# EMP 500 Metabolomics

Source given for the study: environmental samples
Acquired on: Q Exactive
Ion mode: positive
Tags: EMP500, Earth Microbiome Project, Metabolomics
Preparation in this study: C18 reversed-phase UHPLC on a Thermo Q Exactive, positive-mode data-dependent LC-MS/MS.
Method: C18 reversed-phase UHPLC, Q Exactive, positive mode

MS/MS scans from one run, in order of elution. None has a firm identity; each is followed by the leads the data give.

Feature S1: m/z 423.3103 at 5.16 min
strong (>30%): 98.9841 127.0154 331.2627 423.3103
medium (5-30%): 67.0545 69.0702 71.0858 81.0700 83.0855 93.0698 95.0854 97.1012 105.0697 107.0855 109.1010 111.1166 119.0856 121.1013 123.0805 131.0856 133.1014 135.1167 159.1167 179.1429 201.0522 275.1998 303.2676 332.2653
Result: C25H43O5+; most likely C25H42O5 as [M+H]+. No structure assigned. (p = 0.77).
Ranked candidates for C25H42O5 [M+H]+: CCCCCc1oc(C=CCCCCCCCCC(=O)OCC(O)CO)c(C)c1C (in silico): 0.16; something else: 0.84
Peak assignments: 67.0545 = C5H7+; 69.0702 = C5H9+; 71.0858 = C5H11+; 81.0700 = C6H9+; 83.0855 = C6H11+; 93.0698 = C7H9+; 95.0854 = C7H11+; 97.1012 = C7H13+; 105.0697 = C8H9+; 107.0855 = C8H11+; 109.1010 = C8H13+; 111.1166 = C8H15+; 119.0856 = C9H11+; 121.1013 = C9H13+; 123.0805 = C8H11O+; 131.0856 = C10H11+; 133.1014 = C10H13+; 135.1167 = C10H15+; 159.1167 = C12H15+; 179.1429 = C12H19O+; 275.1998 = C18H27O2+; 303.2676 = C21H35O+; 331.2627 = C22H35O2+ (loss of C3H8O3); 423.3103 = precursor

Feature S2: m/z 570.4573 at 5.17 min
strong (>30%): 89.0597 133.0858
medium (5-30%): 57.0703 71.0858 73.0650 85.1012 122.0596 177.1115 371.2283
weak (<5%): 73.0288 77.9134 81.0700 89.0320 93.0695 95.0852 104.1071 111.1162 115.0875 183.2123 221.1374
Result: [M+NH4]+ of C29H60O9; a weak lead is CCCCCCCCCCCCCOCCOCCOCCOCCOCCOCCOCCOCCO or something close to it. (p = 0.54).
Ranked candidates for C29H60O9 [M+NH4]+: CCCCCCCCCCCCCOCCOCCOCCOCCOCCOCCOCCOCCO: 0.54; CC(C)CCCCCCCCCCOCCOCCOCCOCCOCCOCCOCCOCCO: 0.05; CCCCCCCCCCCC(C)OCCOCCOCCOCCOCCOCCOCCOCCO: 0.04; something else: 0.37
Peak assignments: 57.0703 = C4H9+; 71.0858 = C5H11+; 73.0288 = C3H5O2+; 73.0650 = C4H9O+; 81.0700 = C6H9+; 85.1012 = C6H13+; 89.0597 = C4H9O2+; 95.0852 = C7H11+; 133.0858 = C6H13O3+; 177.1115 = C8H17O4+; 371.2283 = C16H35O9+

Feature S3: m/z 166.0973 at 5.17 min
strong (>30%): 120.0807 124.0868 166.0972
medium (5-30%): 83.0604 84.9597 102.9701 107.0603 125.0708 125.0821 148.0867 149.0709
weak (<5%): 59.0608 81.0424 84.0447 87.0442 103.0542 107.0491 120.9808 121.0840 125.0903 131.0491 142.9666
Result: C8H12N3O+; most likely C8H11N3O as [M+H]+. No structure assigned.

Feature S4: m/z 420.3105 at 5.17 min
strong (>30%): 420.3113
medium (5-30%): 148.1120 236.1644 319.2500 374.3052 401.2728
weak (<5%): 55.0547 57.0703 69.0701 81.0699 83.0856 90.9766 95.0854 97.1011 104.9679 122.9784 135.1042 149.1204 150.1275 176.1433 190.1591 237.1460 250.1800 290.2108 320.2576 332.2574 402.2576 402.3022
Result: Ion formula probably C25H42NO4+. (p = 0.90).
Peak assignments: 55.0547 = C4H7+; 57.0703 = C4H9+; 69.0701 = C5H9+; 81.0699 = C6H9+; 83.0856 = C6H11+; 95.0854 = C7H11+; 97.1011 = C7H13+; 135.1042 = C9H13N+•; 148.1120 = C10H14N+; 149.1204 = C10H15N+•; 150.1275 = C10H16N+; 176.1433 = C12H18N+; 190.1591 = C13H20N+; 236.1644 = C14H22NO2+; 250.1800 = C15H24NO2+; 290.2108 = C18H28NO2+; 319.2500 = C20H33NO2+•; 320.2576 = C20H34NO2+; 332.2574 = C21H34NO2+ (loss of C4H8O2); 374.3052 = C24H40NO2+ (loss of CH2O2); 420.3113 = precursor

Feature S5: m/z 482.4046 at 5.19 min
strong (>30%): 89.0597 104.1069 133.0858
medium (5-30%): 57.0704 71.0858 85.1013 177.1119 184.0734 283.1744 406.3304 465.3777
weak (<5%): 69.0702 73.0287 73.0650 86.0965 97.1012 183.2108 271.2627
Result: Ion formula probably C25H56NO7+. (p = 0.76).
Peak assignments: 57.0704 = C4H9+; 71.0858 = C5H11+; 73.0650 = C4H9O+; 85.1013 = C6H13+; 283.1744 = C12H27O7+; 465.3777 = C25H53O7+ (loss of NH3)

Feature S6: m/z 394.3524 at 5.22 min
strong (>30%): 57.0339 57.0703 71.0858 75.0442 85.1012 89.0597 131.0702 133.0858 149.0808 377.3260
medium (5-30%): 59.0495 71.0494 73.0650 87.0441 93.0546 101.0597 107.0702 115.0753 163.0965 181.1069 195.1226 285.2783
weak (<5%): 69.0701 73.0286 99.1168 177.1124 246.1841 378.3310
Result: [M+NH4]+ of C21H44O5; a weak lead is 3-(2-methoxy-3-tetradecoxypropoxy)propane-1,2-diol, CCCCCCCCCCCCCCOCC(COCC(O)CO)OC or something close to it. (p = 0.50).
Ranked candidates for C21H44O5 [M+NH4]+: 3-(2-methoxy-3-tetradecoxypropoxy)propane-1,2-diol, CCCCCCCCCCCCCCOCC(COCC(O)CO)OC: 0.35; 3-(1-methoxy-3-tetradecoxypropan-2-yl)oxypropane-1,2-diol, CCCCCCCCCCCCCCOCC(COC)OCC(O)CO: 0.11; 3-(2-hydroxy-3-tetradecoxypropoxy)-2-methoxypropan-1-ol, CCCCCCCCCCCCCCOCC(O)COCC(CO)OC: 0.03; something else: 0.51
Peak assignments: 57.0339 = C3H5O+; 57.0703 = C4H9+; 59.0495 = C3H7O+; 71.0494 = C4H7O+; 71.0858 = C5H11+; 73.0286 = C3H5O2+; 73.0650 = C4H9O+; 75.0442 = C3H7O2+; 85.1012 = C6H13+; 87.0441 = C4H7O2+; 93.0546 = C3H9O3+; 99.1168 = C7H15+; 101.0597 = C5H9O2+; 107.0702 = C4H11O3+; 115.0753 = C6H11O2+; 131.0702 = C6H11O3+; 149.0808 = C6H13O4+; 163.0965 = C7H15O4+; 181.1069 = C7H17O5+; 195.1226 = C8H19O5+; 285.2783 = C18H37O2+; 377.3260 = C21H45O5+ (loss of NH3)

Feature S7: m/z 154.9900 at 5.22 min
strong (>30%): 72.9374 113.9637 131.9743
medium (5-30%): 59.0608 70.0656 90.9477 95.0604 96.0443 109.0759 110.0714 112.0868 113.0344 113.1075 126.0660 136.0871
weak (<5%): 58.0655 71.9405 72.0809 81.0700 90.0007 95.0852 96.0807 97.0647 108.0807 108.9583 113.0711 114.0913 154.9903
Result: Likely inorganic or metal-containing ion. (p = 0.80)

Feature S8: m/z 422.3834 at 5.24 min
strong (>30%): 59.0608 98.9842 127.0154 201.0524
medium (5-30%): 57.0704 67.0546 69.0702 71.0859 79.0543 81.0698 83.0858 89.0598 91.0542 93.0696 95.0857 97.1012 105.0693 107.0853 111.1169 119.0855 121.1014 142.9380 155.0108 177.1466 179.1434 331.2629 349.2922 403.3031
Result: The ion is C23H52NO5+. This scan alone may not settle the call.
